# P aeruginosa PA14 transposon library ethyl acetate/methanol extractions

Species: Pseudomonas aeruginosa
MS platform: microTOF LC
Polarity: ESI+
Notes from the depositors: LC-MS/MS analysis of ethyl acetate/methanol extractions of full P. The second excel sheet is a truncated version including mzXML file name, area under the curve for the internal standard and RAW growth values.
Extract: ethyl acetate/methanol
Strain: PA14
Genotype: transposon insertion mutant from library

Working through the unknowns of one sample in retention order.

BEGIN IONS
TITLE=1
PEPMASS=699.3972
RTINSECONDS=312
85.038 5
163.143 6
169.053 5
187.049 5
211.129 15 C10H20NaO3+
227.209 6
245.042 5
253.150 6
275.107 5
300.237 7
315.105 76
316.102 9
317.148 6
333.117 9
357.178 12 C14H29O10+
389.275 6
401.212 6 C18H34NaO8+
407.272 66 C22H40NaO5+
407.405 7
408.290 9
409.294 31
410.277 5
414.289 6
503.240 59
504.261 7
553.339 16
554.342 5
555.353 17
560.807 10
699.391 100 C34H60NaO13+ (precursor)
END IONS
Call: Ion formula probably C34H60NaO13+. This scan alone may not settle the call. Estimated probability 0.73.

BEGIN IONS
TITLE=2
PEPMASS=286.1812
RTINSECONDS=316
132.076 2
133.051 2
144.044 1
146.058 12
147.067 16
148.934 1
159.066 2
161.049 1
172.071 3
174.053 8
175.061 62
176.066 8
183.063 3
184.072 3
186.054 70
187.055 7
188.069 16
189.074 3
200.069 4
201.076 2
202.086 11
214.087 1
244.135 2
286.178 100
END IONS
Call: Likely calcium adduct ion: CaC15H29NNa+. Estimated probability 0.79.

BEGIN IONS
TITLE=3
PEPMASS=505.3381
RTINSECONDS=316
69.071 2
97.066 2
101.057 2
109.100 3
111.113 5
135.117 23 C10H15+
136.118 5
153.126 100 C10H17O+
154.131 9
171.137 55 C10H19O2+
172.139 6
189.143 2
END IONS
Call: [M+H]+ of C26H48O9; probably Rha-C10-C10, CCCCCCCC(CC(=O)O)OC(=O)CC(CCCCCCC)OC1OC(C)C(O)C(O)C1O or a near isomer. Estimated probability 0.79.
Structure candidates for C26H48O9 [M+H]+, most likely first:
- Rha-C10-C10, CCCCCCCC(CC(=O)O)OC(=O)CC(CCCCCCC)OC1OC(C)C(O)C(O)C1O (79%)
- not listed (21%)

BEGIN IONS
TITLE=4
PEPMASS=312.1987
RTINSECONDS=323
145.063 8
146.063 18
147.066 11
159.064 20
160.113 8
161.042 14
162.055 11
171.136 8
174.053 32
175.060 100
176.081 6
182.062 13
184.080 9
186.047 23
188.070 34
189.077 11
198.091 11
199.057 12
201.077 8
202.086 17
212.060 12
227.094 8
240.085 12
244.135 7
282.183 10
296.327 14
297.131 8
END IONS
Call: Ion formula probably C20H26NO2+. This scan alone may not settle the call. Much of the strong signal is not assigned to this ion.

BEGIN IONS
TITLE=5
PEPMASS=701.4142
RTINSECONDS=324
85.026 2
102.091 2
111.038 3
140.063 2
169.047 9 C6H10NaO4+
193.122 2
203.034 2
211.131 13
212.144 2
229.068 2
239.161 2
259.108 2
283.158 3
305.128 2
315.105 63
316.113 10
325.142 3
333.113 9
333.228 3 C17H33O6+
357.198 3
401.277 2
409.293 52
410.292 16
411.295 5
432.003 2
442.720 3
451.291 3 C22H43O9+
503.246 25
504.253 7
531.282 6
532.271 5
555.349 16 C28H52NaO9+
556.359 15
557.071 2
558.350 3
701.411 100 C34H62NaO13+ (precursor)
END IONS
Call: Tentatively CCCCCCCCCC(CC(=O)O)OC(=O)CC(CCCCCCC)OC1OC(C)C(O)C(O)C1OC1OC(C)C(O)C(O)C1O or a related isomer (C34H62O13, [M+Na]+). Estimated probability 0.52.
Structure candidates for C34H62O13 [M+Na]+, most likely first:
- CCCCCCCCCC(CC(=O)O)OC(=O)CC(CCCCCCC)OC1OC(C)C(O)C(O)C1OC1OC(C)C(O)C(O)C1O (38%)
- not listed (62%)

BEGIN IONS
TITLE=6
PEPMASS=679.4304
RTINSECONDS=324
85.031 7
97.067 5
109.025 5
111.082 10 C7H11O+
114.060 4
115.077 5 C6H11O2+
129.057 8
135.116 40 C10H15+
136.119 5
147.066 9 C6H11O4+
153.051 10
153.127 97 C10H17O+
154.128 6
163.147 43 C12H19+
164.151 8
171.067 16
171.138 100 C10H19O2+
172.141 8
181.157 71 C12H21O+
182.158 9
189.076 4 C8H13O5+
189.147 6 C10H21O3+
195.062 6
199.169 84 C12H23O2+
200.173 6
201.075 4
213.076 5 C10H13O5+
217.180 6 C12H25O3+
239.093 14 C12H15O5+
257.098 9 C19H13O+
258.103 4
275.113 7 C12H19O7+
293.123 21 C12H21O8+
350.278 4
368.777 5
370.309 6
END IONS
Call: Tentatively CCCCCCCCCC(CC(=O)OC(CCCCCCC)CC(=O)O)OC1OC(C)C(O)C(O)C1OC1OC(C)C(O)C(O)C1O or a related isomer (C34H62O13, [M+H]+). Estimated probability 0.52.
Structure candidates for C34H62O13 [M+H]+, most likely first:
- CCCCCCCCCC(CC(=O)OC(CCCCCCC)CC(=O)O)OC1OC(C)C(O)C(O)C1OC1OC(C)C(O)C(O)C1O (18%)
- CCCCCCCCCC(CC(=O)O)OC(=O)CC(CCCCCCC)OC1OC(C)C(O)C(O)C1OC1OC(C)C(O)C(O)C1O (14%)
- not listed (68%)

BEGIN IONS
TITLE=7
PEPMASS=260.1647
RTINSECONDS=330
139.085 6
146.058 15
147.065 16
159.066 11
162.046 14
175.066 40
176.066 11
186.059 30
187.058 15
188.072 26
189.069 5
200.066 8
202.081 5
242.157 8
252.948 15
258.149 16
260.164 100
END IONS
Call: Ion formula probably C16H22NO2+. This scan alone may not settle the call.

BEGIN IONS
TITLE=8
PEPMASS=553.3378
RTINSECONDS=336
169.047 14 C6H10NaO4+
171.136 5 C10H19O2+
172.155 5
181.160 4 C12H21O+
187.057 14 C6H12NaO5+
199.165 6
211.129 66 C10H20NaO3+
212.125 6
215.003 4
229.155 5 C14H22NaO+
237.145 5 C12H22NaO3+
239.157 9
255.122 5
258.144 4
274.727 4
295.156 7 C16H23O5+
296.198 4
309.157 9 C13H25O8+
312.115 7
313.109 6
316.103 4
328.207 4
357.188 90
358.208 5
365.127 4
379.181 4
384.199 5
385.217 11 C18H34NaO7+
403.194 7
407.275 37 C22H40NaO5+
408.277 17
409.288 49 C22H42NaO5+
410.299 11
449.303 4
536.311 4
553.331 100 C28H50NaO9+ (precursor)
END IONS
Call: Likely formula C28H50O9 ([M+Na]+, ion C28H50NaO9+). This scan alone may not settle the call. Estimated probability 0.87.
Structure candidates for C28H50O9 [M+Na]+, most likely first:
- CCCCCCC=CCC(CC(=O)OC(CCCCCCC)CC(=O)O)OC1OC(C)C(O)C(O)C1O (16%)
- CCCCCCCC=CC(CC(=O)O)OC(=O)CC(CCCCCCC)OC1OC(C)C(O)C(O)C1O (in silico) (5%)
- not listed (79%)

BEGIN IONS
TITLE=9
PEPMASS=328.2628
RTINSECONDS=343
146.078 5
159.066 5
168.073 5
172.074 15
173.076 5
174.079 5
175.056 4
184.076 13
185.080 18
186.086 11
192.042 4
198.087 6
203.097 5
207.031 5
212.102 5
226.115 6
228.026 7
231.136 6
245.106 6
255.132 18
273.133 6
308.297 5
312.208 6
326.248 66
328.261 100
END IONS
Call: Ion formula probably C22H34NO+. This scan alone may not settle the call.

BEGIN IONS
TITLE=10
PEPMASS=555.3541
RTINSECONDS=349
164.155 1
169.042 10
184.071 1
187.057 13 C6H12NaO5+
188.088 2
200.075 2
211.129 27 C10H20NaO3+
212.131 2
213.136 1
229.155 2
230.140 1
239.163 5
240.171 2
257.180 1
286.159 2
290.195 2
305.128 1
313.088 2
339.163 2
357.187 54
358.192 5
359.185 4
385.217 18 C18H34NaO7+
386.222 4
387.221 2
391.261 2
409.291 51 C22H42NaO5+
410.289 10
411.228 3
439.227 2 C21H36NaO8+
451.248 2
465.259 2
507.334 1
535.324 2
553.351 2
555.352 100
END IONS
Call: Tentatively CCCCCCCCCC(CC(=O)O)OC(=O)CC(CCCCCCC)OC1OC(C)C(O)C(O)C1O or a related isomer (C28H52O9, [M+Na]+). Estimated probability 0.52.
Structure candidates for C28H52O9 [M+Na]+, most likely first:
- CCCCCCCCCC(CC(=O)O)OC(=O)CC(CCCCCCC)OC1OC(C)C(O)C(O)C1O (40%)
- CCCCCCCCCC(CC(=O)OC(CCCCCCC)CC(=O)O)OC1OC(C)C(O)C(O)C1O (15%)
- not listed (45%)

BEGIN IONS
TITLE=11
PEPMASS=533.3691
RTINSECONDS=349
69.076 7
73.029 6 C3H5O2+
80.059 5
83.081 7
93.072 6 C7H9+
97.100 9 C7H13+
107.088 5
108.089 4
109.105 5
111.079 5 C7H11O+
115.081 8
123.110 5
125.110 5
127.109 5
135.115 45 C10H15+
137.145 5
139.117 12
153.127 100 C10H17O+
154.129 10
155.080 4
155.136 7
157.127 6
163.149 98 C12H19+
164.151 12
171.138 91 C10H19O2+
172.139 5
179.133 6
181.160 97 C12H21O+
182.158 22
199.169 47 C12H23O2+
200.168 12
203.061 5
228.143 6
248.085 6
273.265 5
301.188 6
END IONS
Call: Tentatively CCCCCCCCCC(CC(=O)OC(CCCCCCC)CC(=O)O)OC1OC(C)C(O)C(O)C1O or a related isomer (C28H52O9, [M+H]+). Estimated probability 0.52.
Structure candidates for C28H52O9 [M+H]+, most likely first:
- CCCCCCCCCC(CC(=O)OC(CCCCCCC)CC(=O)O)OC1OC(C)C(O)C(O)C1O (26%)
- CCCCCCCCCC(CC(=O)O)OC(=O)CC(CCCCCCC)OC1OC(C)C(O)C(O)C1O (18%)
- not listed (56%)

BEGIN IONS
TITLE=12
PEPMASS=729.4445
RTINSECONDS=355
207.169 10
239.160 10 C12H24NaO3+
315.108 100
316.111 15
333.156 7
337.123 10
340.326 12
380.137 7
381.256 8
385.212 11
410.148 11
437.324 65
438.322 23
439.346 9 C26H47O5+
503.237 10
531.276 14
532.259 6
559.314 12
583.368 22 C28H55O12+
584.388 8
589.514 7
625.375 8
686.428 7
729.440 79 C36H66NaO13+ (precursor)
END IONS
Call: Likely formula C36H66O13 ([M+Na]+, ion C36H66NaO13+). This scan alone may not settle the call. Estimated probability 0.73.
Structure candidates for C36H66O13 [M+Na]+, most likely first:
- CCCCCCCCCCCC(CC(=O)OC(CCCCCCC)CC(=O)O)OC1OC(C)C(O)C(O)C1OC1OC(C)C(O)C(O)C1O (in silico) (14%)
- not listed (86%)

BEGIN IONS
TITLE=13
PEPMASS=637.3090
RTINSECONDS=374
83.051 5
133.109 4
141.068 10
147.115 10
148.119 4
161.114 4
162.978 5 C4H4O5P+
175.018 7
181.027 6
189.156 3
198.113 5
239.042 11 C4H17O7P2+
241.196 4
260.999 5
320.104 5
337.025 45
338.024 6
393.083 43 C15H23O8P2+
394.079 10
394.385 4
413.037 4
450.145 4
453.283 4
469.122 8 C21H27O8P2+
470.122 6
525.173 50
526.182 7
527.209 3
549.274 4
581.240 100 C29H43O8P2+ (C4H8 lost)
582.250 36
583.244 7
584.250 4
591.263 4 C31H45O7P2+ (C2H6O lost)
593.264 3
637.305 30 C33H51O8P2+ (precursor)
END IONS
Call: Ion formula probably C33H51O8P2+. Estimated probability 0.58.
Structure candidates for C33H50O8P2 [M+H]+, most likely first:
- CC(C)(C)c1ccc(OP2(=O)OCC3(CO2)COP(=O)(Oc2ccc(C(C)(C)C)cc2C(C)(C)C)OC3)c(C(C)(C)C)c1 (47%)
- not listed (53%)

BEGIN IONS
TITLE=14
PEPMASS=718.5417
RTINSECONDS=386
69.070 4
83.088 5
95.086 4 C7H11+
97.105 3
109.104 3
111.078 4
121.102 6 C9H13+
123.114 3
135.114 3
139.106 3
149.101 4
163.143 3
173.042 3
177.149 3
239.237 19 C16H31O+
240.236 3
265.250 20 C18H33O+
280.262 4
282.277 12 C18H36NO+
283.273 3
301.209 5
308.297 4
313.273 10 C19H37O3+
339.283 14
341.325 3
440.314 3
459.300 4
461.365 3
480.299 3
514.294 4
575.500 28
576.511 12 C33H71NO4P+
577.517 100 C37H69O4+
578.519 33
579.519 7
622.046 4
END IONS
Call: Probably PE 34:1, C39H76NO8P, as [M+H]+. Estimated probability 0.73.

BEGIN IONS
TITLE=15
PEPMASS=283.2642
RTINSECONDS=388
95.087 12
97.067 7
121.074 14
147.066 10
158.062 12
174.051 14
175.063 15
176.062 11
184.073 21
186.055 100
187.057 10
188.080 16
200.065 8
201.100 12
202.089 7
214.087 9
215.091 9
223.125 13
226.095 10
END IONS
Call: Ion formula probably C18H35O2+. This scan alone may not settle the call. Much of the strong signal is not assigned to this ion.
